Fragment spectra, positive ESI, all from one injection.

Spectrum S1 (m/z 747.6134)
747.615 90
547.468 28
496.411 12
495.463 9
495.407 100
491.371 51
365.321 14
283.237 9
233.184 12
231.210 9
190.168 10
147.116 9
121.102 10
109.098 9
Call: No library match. No formula scored well. RT = 20.0 min

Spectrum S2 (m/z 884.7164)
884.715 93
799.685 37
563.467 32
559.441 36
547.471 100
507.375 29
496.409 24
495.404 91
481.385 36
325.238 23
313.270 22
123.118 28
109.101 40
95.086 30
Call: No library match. No formula scored well. By mass alone: 123.118 C9H15+, 95.086 C7H11+. RT = 19.7 min

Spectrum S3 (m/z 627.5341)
627.540 20 precursor
609.536 6
428.361 4
427.356 27 C29H47O2+
399.316 5
345.283 5
205.122 21 C13H17O2+
203.183 4
203.103 6
177.096 6
175.110 4
166.098 4
165.093 100 C10H13O2+
95.084 4
Call: Best ion formula, uncertain: C41H71O4+. RT = 19.9 min

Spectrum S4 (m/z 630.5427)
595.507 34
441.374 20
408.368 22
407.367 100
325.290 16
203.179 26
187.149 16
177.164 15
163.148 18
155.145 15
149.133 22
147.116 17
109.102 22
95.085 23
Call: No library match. No formula scored well. Neutral losses: H2O + NH3 to 595.507. By mass alone: 155.145 C10H19O+, 109.102 C8H13+. RT = 19.9 min

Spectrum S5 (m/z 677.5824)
677.590 100 precursor
422.349 11
421.346 57 C30H45O+
403.337 22 C30H43+
217.194 13 C16H25+
203.139 11
191.181 9 C14H23+
175.148 17 C13H19+
147.117 10 C11H15+
145.099 9 C11H13+
137.131 10 C10H17+
135.118 9 C10H15+
121.105 10
109.101 22 C8H13+
Call: Best ion formula, uncertain: C46H77O3+. This scan alone may not settle the call. RT = 19.8 min

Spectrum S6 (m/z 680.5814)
664.461 19
663.545 4
663.458 60
662.602 6
646.561 3
645.548 7 C41H73O5+ loss of H2O + NH3
607.393 13
551.325 3
495.383 4
218.167 4
217.158 3
201.165 5 C15H21+
159.114 3
88.076 100
Call: Best ion formula, uncertain: C41H78NO6+. This scan alone may not settle the call. RT = 19.7 min

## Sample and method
Source: Euphorbia cyparissias
Instrument: Maxis II q-TOF
Preparation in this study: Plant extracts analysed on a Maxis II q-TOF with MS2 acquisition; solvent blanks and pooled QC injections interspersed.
Project: Various plant parts
MassIVE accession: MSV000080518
